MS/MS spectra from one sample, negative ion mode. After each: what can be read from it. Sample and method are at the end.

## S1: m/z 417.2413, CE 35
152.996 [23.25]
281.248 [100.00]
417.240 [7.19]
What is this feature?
Tentatively CPA(18:1(9Z)/0:0), CCCCCCCCC=CCCCCCCCC(=O)OCC1COP(=O)(O)O1 or a related isomer (C21H39O6P, [M-H]-). Class: Glycerophospholipids. Retention time: 11.6 min.
Ranked candidates for C21H39O6P [M-H]-: 0.66 CPA(18:1(9Z)/0:0), CCCCCCCCC=CCCCCCCCC(=O)OCC1COP(=O)(O)O1 | 0.34 something else
Assigned peaks: 152.996 C3H6O5P- | 281.248 C18H33O2- | 417.240 precursor

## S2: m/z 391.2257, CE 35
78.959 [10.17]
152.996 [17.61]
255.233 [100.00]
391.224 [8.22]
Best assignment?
Tentatively CPA(16:0/0:0), CCCCCCCCCCCCCCCC(=O)OCC1COP(=O)(O)O1 or a related isomer (C19H37O6P, [M-H]-). Class: Glycerophospholipids. Retention time: 11.6 min.
Ranked candidates for C19H37O6P [M-H]-: 0.63 CPA(16:0/0:0), CCCCCCCCCCCCCCCC(=O)OCC1COP(=O)(O)O1 | 0.37 something else
Assigned peaks: 78.959 O3P- | 152.996 C3H6O5P- | 255.233 C16H31O2- | 391.224 precursor

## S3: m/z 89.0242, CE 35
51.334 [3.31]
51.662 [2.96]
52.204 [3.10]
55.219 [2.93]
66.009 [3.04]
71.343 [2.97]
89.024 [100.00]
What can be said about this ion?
Tentative composition C3H5O3-. This scan alone may not settle the call. Retention time: 11.6 min.

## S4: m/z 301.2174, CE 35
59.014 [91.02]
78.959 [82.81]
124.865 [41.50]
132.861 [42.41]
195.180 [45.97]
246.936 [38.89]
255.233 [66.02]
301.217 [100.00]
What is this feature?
Tentative composition C20H29O2-. Much of the strong signal is not assigned to this ion. Retention time: 11.6 min.

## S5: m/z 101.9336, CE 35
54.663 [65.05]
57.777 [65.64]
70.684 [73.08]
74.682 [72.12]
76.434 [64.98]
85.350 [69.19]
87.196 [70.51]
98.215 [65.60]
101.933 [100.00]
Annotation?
Reads as inorganic or metal-containing ion. This scan alone may not settle the call. Retention time: 11.6 min.

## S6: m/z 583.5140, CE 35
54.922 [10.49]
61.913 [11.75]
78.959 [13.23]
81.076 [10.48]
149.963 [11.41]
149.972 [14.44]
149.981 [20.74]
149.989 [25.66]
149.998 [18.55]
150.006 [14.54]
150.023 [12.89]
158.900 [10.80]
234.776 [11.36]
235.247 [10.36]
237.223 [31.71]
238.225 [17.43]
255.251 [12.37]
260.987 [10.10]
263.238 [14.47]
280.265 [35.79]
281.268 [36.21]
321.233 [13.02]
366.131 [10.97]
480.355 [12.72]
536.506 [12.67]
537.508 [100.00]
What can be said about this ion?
Composition C35H68NO5-; not identified further. What was isolated is the M+1 isotope of that ion. Retention time: 11.6 min.

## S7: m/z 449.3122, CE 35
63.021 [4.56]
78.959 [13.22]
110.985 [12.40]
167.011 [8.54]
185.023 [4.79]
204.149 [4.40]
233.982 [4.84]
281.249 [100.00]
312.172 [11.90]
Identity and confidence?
Tentative formulas, best first: C23H45O8-, score 0.62. Retention time: 11.6 min.

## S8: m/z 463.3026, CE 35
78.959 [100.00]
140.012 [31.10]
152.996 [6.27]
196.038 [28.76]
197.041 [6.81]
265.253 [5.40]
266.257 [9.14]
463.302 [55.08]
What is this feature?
Probably LPE O-18:2, C23H46NO6P, as [M-H]-. What was isolated is the M+1 isotope of that ion. Retention time: 11.7 min.

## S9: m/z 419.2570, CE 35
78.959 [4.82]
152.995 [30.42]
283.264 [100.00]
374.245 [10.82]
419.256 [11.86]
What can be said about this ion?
Tentative formulas, best first: C21H40O6P-, score 0.69. The first would be C21H41O6P as [M-H]-. If C21H40O6P-: fragments: 283.264 C18H35O2-, 152.995 C3H6O5P-, 78.959 O3P-. Retention time: 11.7 min.

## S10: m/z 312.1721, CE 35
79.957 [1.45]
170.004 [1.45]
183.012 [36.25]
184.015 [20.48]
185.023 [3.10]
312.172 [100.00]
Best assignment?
C17H27O3S-; most likely C17H28O3S as [M-H]-. No structure assigned. Class: Benzene and substituted derivatives. What was isolated is the M+1 isotope of that ion. Retention time: 11.7 min.

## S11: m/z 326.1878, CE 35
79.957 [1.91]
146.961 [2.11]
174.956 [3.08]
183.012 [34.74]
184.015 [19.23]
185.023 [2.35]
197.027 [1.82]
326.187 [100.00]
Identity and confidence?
Tentatively 4-dodecan-6-ylbenzenesulfonic acid, CCCCCCC(CCCCC)c1ccc(S(=O)(=O)O)cc1 or a related isomer (C18H30O3S, [M-H]-). Class: Benzene and substituted derivatives. What was isolated is the M+1 isotope of that ion. Retention time: 11.8 min.

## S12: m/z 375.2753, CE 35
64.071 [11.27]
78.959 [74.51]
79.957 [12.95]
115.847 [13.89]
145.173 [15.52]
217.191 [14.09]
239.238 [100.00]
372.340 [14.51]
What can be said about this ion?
Tentative composition C20H39O6-. Retention time: 11.8 min.

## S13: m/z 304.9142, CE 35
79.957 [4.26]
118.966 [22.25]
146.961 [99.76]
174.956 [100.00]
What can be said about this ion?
Reads as inorganic or metal-containing ion. Retention time: 11.8 min.

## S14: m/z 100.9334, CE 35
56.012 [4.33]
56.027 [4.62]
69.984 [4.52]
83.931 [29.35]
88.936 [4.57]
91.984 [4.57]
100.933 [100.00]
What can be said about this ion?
Reads as inorganic or metal-containing ion. Retention time: 11.8 min.

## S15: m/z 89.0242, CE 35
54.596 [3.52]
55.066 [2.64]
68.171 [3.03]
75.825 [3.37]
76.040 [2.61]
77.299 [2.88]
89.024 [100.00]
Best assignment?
Composition C3H5O3-; not identified further. This scan alone may not settle the call. Retention time: 11.8 min.

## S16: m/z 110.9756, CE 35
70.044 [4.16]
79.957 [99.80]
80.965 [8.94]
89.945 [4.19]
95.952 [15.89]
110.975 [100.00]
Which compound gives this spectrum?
[M-H]- of CH4O4S, probably Methyl bisulfate, COS(=O)(=O)O. Class: Organic sulfuric acids and derivatives. Retention time: 11.9 min.
Ranked candidates for CH4O4S [M-H]-: 0.81 Methyl bisulfate, COS(=O)(=O)O | 0.19 something else
Assigned peaks: 80.965 HO3S- | 110.975 precursor

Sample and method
Organism: Homo sapiens
Instrument: Thermo Fusion Tribrid Orbitrap
Preparation in this study: Biopsies (~5 mg) homogenised in 80% methanol, centrifuged, dried, reconstituted in 15% acetonitrile; reversed-phase UPLC CSH C18 on Orbitrap Fusion Tribrid, untargeted LC-MS.
Material: colon biopsy
Treatment: after FMT-AID
Clinical group: ulcerative colitis
Sample metadata: chromatography: Reversed phase; ACQUITY UPLC CSH C18 (100 x 1 mm, 1.7 um); factor: Post-FMT
Title: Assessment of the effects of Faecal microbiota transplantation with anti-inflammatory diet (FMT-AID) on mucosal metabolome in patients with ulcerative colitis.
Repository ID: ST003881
